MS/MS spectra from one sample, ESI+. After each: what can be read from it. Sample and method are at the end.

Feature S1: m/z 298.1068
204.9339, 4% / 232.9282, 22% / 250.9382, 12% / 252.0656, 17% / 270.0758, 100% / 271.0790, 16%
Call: Ion C17H16NO4+, likely [M+H]+ of C17H15NO4; structure open. Observed at 3.4 min.
Peaks: 270.0758: C15H12NO4+ (loss of C2H4); 252.0656: C15H10NO3+ (loss of C2H6O)

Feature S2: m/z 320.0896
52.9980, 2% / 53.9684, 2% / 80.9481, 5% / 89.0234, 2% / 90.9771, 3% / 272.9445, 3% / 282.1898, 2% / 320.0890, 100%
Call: Ion formula probably C17H15NNaO4+. Another ion of the same compound would help confirm this. Observed at 3.4 min.

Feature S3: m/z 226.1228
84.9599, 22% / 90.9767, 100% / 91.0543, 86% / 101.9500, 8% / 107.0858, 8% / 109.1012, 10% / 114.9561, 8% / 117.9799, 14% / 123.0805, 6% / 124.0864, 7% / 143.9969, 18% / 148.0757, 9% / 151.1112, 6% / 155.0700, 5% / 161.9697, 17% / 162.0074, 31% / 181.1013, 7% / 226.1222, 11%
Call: Ion formula probably C15H16NO+. Much of the strong signal is not assigned to this ion. Observed at 3.4 min.

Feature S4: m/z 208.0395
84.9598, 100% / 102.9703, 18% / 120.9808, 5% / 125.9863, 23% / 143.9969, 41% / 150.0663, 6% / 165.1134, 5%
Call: Reads as calcium adduct ion (CaC7H10N3O2+). Observed at 3.4 min.

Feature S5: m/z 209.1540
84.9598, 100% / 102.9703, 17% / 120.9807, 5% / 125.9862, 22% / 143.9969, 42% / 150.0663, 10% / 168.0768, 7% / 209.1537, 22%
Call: Ion formula probably C13H21O2+. This spectrum alone may not be enough to confirm it. Much of the strong signal is not assigned to this ion. Observed at 3.4 min.

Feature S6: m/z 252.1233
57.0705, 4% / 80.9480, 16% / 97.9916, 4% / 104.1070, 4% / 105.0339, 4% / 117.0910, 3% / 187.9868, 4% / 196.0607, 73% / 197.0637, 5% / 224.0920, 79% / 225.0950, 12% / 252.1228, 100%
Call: Tentatively CCOC(=O)c1cc(C(=O)OCC)c(C)nc1C (C13H17NO4, [M+H]+). Observed at 3.5 min.
Structure candidates for C13H17NO4 [M+H]+, most likely first: CCOC(=O)c1cc(C(=O)OCC)c(C)nc1C, p=0.62; other, p=0.38
Peaks: 252.1228: C13H18NO4+ (precursor); 224.0920: C11H14NO4+ (loss of C2H4); 196.0607: C9H10NO4+ (loss of C4H8); 117.0910: C6H13O2+ (loss of C7H5NO2); 105.0339: C7H5O+ (loss of C6H13NO3); 104.1070: C5H14NO+ (loss of C8H4O3); 57.0705: C4H9+ (loss of C9H9NO4)

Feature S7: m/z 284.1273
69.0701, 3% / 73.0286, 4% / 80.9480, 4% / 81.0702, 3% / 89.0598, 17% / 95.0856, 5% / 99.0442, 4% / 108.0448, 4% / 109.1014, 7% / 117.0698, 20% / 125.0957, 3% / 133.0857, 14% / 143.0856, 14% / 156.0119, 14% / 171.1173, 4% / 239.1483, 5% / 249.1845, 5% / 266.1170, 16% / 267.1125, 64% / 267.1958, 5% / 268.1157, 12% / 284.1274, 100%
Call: Precursor loses H2O to 266.1170. Small ions: 171.1173 C13H15+, 143.0856 C11H11+, 117.0698 C9H9+, 109.1014 C8H13+, 95.0856 C7H11+, 89.0598 C4H9O2+, 81.0702 C6H9+, 73.0286 C3H5O2+. No confident formula. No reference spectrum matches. Observed at 3.5 min.

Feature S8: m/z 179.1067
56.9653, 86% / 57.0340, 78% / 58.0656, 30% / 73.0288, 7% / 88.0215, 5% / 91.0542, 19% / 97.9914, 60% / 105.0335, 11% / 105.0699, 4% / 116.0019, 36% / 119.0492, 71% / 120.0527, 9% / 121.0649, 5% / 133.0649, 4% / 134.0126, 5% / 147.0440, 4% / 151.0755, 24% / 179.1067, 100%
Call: Ion C11H15O2+, likely [M+H]+ of C11H14O2; structure open. Observed at 3.5 min.

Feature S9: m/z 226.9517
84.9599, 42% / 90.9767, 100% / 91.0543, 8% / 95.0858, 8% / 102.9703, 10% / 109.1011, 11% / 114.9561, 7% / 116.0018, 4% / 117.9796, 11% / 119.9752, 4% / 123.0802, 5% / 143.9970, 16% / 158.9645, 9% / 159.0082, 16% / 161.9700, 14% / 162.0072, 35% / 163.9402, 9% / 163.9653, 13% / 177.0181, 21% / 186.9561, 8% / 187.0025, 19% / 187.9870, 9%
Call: Reads as salt cluster ion (C3HO4F3Na3+). Observed at 3.5 min.

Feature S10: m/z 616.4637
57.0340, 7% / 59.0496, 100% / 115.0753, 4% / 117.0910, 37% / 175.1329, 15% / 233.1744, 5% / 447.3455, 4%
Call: Likely PPG (10), CC(O)COC(C)COC(C)COC(C)COC(C)COC(C)COC(C)COC(C)COC(C)COC(C)CO (C30H62O11, [M+NH4]+). Likely class: Organooxygen compounds. Observed at 3.5 min.
Structure candidates for C30H62O11 [M+NH4]+, most likely first: PPG (10), CC(O)COC(C)COC(C)COC(C)COC(C)COC(C)COC(C)COC(C)COC(C)COC(C)CO, p=0.81; CC(O)COC(C)COC(C)COC(C)COC(C)COCC(C)OCC(C)OCC(C)OCC(C)OCC(C)O, p=0.06; other, p=0.13
Peaks: 233.1744: C12H25O4+; 175.1329: C9H19O3+; 117.0910: C6H13O2+; 115.0753: C6H11O2+; 59.0496: C3H7O+; 57.0340: C3H5O+

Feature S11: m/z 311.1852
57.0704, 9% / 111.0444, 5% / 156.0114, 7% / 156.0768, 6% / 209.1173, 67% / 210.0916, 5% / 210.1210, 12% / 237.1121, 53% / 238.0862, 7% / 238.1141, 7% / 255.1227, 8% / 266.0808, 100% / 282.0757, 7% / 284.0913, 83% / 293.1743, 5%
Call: Ion formula probably C17H27O5+. This scan alone may not settle the call. Much of the strong signal is not assigned to this ion. Observed at 3.5 min.

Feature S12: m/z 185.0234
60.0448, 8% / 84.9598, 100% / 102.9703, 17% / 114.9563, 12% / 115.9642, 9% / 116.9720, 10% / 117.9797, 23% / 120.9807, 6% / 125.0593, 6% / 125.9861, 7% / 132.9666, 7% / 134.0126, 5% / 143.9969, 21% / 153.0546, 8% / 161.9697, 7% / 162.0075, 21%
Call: Likely inorganic or metal-containing ion. Observed at 3.5 min.

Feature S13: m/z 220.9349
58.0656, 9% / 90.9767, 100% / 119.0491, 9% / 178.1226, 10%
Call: Likely inorganic or metal-containing ion. This scan alone may not settle the call. Observed at 3.5 min.

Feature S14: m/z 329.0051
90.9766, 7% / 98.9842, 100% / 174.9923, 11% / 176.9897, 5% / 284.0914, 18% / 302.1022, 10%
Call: Likely inorganic or metal-containing ion. Observed at 3.5 min.

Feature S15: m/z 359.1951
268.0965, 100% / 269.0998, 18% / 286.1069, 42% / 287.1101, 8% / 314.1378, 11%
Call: Ion formula probably C20H27N2O4+. Much of the strong signal is not assigned to this ion. Observed at 3.6 min.

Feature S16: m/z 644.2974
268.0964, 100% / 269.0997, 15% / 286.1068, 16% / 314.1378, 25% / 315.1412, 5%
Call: Tentatively Coumarin 314, CCOC(=O)c1cc2cc3c4c(c2oc1=O)CCCN4CCC3 (C18H19NO4, [2M+NH4]+). Another ion of the same compound would help confirm this. Observed at 3.6 min.
Peaks: 314.1378: C18H20NO4+; 286.1068: C16H16NO4+; 268.0964: C16H14NO3+

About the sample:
Source: Homo sapiens
Instrument: Q Exactive
Method: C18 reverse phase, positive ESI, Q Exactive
Extract: ethanol-water (9:1)
